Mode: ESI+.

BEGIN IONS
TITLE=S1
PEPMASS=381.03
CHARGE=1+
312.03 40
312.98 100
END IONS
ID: Reads as inorganic or metal-containing ion. A better scan would help confirm this. Estimated probability 0.78. Elutes at 1649 s. Energy setting: 35.

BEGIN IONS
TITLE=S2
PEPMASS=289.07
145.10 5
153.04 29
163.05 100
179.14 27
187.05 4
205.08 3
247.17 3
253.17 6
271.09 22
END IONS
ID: Composition C15H13O6+; not identified further. A better scan would help confirm this. Elutes at 1598 s. Energy setting: 35.

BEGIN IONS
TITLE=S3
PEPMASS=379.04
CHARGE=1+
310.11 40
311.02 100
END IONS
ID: Reads as inorganic or metal-containing ion. A better scan would help confirm this. Estimated probability 0.78. Elutes at 1641 s. Energy setting: 35.

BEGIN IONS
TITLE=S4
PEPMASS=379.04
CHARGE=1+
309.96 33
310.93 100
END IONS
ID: Reads as inorganic or metal-containing ion. A better scan would help confirm this. Estimated probability 0.78. Elutes at 1584 s. Energy setting: 35.

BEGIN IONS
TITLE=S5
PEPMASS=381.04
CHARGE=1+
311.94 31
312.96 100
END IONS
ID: Reads as inorganic or metal-containing ion. A better scan would help confirm this. Estimated probability 0.78. Elutes at 1647 s. Energy setting: 35.

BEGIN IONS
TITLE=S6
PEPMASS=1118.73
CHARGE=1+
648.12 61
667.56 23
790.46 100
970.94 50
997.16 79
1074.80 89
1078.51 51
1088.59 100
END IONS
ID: Best ion formula, uncertain: C60H96N9O11+. This ion alone may not settle the call. Elutes at 1607 s. Energy setting: 35.

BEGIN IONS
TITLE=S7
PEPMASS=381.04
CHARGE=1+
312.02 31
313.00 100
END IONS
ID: Reads as inorganic or metal-containing ion. A better scan would help confirm this. Estimated probability 0.78. Elutes at 1578 s. Energy setting: 35.

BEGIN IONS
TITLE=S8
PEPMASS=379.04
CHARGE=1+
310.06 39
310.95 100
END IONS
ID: Reads as inorganic or metal-containing ion. A better scan would help confirm this. Estimated probability 0.78. Elutes at 1645 s. Energy setting: 35.

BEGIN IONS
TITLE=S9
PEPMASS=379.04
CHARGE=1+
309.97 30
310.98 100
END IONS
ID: Reads as inorganic or metal-containing ion. A better scan would help confirm this. Estimated probability 0.78. Elutes at 1649 s. Energy setting: 35.

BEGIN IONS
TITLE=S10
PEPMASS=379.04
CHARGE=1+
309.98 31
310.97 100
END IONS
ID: Reads as inorganic or metal-containing ion. A better scan would help confirm this. Estimated probability 0.78. Elutes at 1583 s. Energy setting: 35.

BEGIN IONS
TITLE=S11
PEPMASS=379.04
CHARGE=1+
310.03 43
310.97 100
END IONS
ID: Reads as inorganic or metal-containing ion. A better scan would help confirm this. Estimated probability 0.78. Elutes at 1647 s. Energy setting: 35.

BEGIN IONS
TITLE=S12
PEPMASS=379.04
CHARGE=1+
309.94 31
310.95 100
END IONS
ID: Reads as inorganic or metal-containing ion. A better scan would help confirm this. Estimated probability 0.78. Elutes at 1590 s. Energy setting: 35.

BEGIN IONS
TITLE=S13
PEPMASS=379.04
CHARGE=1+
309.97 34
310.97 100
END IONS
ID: Reads as inorganic or metal-containing ion. A better scan would help confirm this. Estimated probability 0.78. Elutes at 1579 s. Energy setting: 35.

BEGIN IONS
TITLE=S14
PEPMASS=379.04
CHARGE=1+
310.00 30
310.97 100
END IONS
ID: Reads as inorganic or metal-containing ion. A better scan would help confirm this. Estimated probability 0.78. Elutes at 1651 s. Energy setting: 35.

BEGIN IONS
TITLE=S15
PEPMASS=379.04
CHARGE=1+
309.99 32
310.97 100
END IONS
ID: Reads as inorganic or metal-containing ion. A better scan would help confirm this. Estimated probability 0.78. Elutes at 1643 s. Energy setting: 35.

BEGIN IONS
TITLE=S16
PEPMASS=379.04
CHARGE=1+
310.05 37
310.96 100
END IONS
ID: Reads as inorganic or metal-containing ion. A better scan would help confirm this. Estimated probability 0.78. Elutes at 1587 s. Energy setting: 35.

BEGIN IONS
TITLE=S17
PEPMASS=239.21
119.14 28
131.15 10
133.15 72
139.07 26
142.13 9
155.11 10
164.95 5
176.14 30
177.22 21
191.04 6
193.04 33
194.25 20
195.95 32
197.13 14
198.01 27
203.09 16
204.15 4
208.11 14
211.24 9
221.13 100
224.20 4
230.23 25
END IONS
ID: Best ion formula, uncertain: C14H27N2O+. This ion alone may not settle the call. Elutes at 1647 s. Energy setting: 35.

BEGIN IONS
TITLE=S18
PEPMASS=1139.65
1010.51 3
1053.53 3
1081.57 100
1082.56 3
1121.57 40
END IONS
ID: [M+K]+ of C60H92N8O11; a weak lead is Aureobasidin A, CCC(C)C1NC(=O)C2CCCN2C(=O)C(Cc2ccccc2)N(C)C(=O)C(Cc2ccccc2)NC(=O)C(C(C)C)N(C)C(=O)C(C(C)CC)OC(=O)C(C(C)(C)O)N(C)C(=O)C(CC(C)C)NC(=O)C(C(C)C)N(C)C1=O or something close to it. This ion alone may not settle the call. Estimated probability 0.52. Elutes at 1641 s. Energy setting: 35.

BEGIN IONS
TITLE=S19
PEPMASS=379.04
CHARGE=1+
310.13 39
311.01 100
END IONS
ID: Reads as inorganic or metal-containing ion. A better scan would help confirm this. Estimated probability 0.78. Elutes at 1588 s. Energy setting: 35.

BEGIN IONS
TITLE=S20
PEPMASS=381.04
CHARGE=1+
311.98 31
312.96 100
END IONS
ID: Reads as inorganic or metal-containing ion. A better scan would help confirm this. Estimated probability 0.78. Elutes at 1642 s. Energy setting: 35.

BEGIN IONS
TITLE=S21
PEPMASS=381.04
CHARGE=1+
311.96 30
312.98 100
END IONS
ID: Reads as inorganic or metal-containing ion. A better scan would help confirm this. Estimated probability 0.78. Elutes at 1608 s. Energy setting: 35.

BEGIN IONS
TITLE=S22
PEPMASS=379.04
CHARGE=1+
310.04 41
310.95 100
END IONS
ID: Reads as inorganic or metal-containing ion. A better scan would help confirm this. Estimated probability 0.78. Elutes at 1581 s. Energy setting: 35.

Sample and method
Listed for the study as a whole: Solanum lycopersicum, Solanum peruvianum, Solanum pennellii, Solanum galapagense
Acquired on: LTQ-FT (Thermo Fisher Scientific)
Run details: cultivar: LA1408; organism: Solanum galapagense; tissue: fruit
Title: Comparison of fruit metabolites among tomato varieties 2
